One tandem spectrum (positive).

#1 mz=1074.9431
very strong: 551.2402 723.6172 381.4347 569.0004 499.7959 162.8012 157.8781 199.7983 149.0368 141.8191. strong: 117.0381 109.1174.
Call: Best ion formula, uncertain: C70H124NO6+. Some main peaks are unassigned, so the spectrum may be mixed. Retention time: 5.1 min. Energy setting: 35.

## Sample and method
Organism: Homo sapiens
MS platform: Obitrap ID-X Tribrid
Clinical group: deceased body donor
Material: tibial bone
Time: 2-10 days (fresh, pre-placement)
Decomposition stage: Fresh
Method: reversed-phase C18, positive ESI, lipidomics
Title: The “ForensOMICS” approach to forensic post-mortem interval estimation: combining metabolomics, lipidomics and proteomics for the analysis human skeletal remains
